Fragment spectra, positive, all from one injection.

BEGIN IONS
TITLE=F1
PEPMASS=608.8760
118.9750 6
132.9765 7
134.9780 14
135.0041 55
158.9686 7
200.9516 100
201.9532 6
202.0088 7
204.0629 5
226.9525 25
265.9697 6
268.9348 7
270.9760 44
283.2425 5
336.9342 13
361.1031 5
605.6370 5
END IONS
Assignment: Likely inorganic or metal-containing ion. (p = 0.80). It comes off at 11.4 min.

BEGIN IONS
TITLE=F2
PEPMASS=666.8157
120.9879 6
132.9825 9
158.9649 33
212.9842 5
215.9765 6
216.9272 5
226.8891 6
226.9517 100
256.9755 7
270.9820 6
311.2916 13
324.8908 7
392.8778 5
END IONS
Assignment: Likely inorganic or metal-containing ion. A better scan would help confirm this. (p = 0.75). It comes off at 11.2 min.

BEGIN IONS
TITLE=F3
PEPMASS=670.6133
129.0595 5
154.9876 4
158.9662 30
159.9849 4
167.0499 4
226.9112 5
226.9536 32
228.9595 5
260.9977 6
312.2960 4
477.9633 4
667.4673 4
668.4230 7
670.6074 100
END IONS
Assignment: Likely inorganic or metal-containing ion. A better scan would help confirm this. (p = 0.68). It comes off at 11.5 min.

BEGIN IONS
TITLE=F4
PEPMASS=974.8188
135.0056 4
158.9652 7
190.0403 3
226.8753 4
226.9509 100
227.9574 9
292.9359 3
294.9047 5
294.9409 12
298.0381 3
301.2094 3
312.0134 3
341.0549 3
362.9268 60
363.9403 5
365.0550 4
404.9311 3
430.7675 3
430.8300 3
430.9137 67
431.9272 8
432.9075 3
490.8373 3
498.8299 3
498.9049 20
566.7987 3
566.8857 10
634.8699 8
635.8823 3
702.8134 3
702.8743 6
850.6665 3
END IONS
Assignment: Best ion formula, uncertain: C63H108NO6+. A better scan would help confirm this. Much of the strong signal is not assigned to this ion. It comes off at 11.1 min.

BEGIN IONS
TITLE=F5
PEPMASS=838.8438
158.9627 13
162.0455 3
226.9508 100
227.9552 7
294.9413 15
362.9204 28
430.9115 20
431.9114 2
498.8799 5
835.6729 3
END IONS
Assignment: Reads as salt cluster ion (C12H8O20F6Na11+). (p = 0.89). It comes off at 11.3 min.

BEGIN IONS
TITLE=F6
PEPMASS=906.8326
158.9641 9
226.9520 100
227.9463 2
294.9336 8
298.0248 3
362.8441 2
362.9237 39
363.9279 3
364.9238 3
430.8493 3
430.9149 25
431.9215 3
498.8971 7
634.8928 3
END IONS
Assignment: Reads as salt cluster ion (C13H9O22F6Na12+). A better scan would help confirm this. (p = 0.61). It comes off at 11.1 min.

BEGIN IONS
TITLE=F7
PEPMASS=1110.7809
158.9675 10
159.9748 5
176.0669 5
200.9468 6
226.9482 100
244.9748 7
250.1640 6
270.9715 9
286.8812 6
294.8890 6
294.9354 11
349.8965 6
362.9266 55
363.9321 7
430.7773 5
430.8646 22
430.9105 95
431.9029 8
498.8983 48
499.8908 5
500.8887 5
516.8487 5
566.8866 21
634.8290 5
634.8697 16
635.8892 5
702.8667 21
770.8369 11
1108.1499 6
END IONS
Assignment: Reads as salt cluster ion (C16H12O28F6Na15+). (p = 0.90). It comes off at 11.3 min.

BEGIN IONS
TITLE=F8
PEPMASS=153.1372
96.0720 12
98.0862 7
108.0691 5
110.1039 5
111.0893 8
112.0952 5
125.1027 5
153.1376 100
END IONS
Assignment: Ion formula C9H17N2+; adduct and structure open. A better scan would help confirm this. It comes off at 11.2 min.

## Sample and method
Source given for the study: animalia
MS platform: maXis
Preparation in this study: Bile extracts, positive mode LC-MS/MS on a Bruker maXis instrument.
Material: bile
Method: positive mode LC-MS/MS, maXis
Dataset: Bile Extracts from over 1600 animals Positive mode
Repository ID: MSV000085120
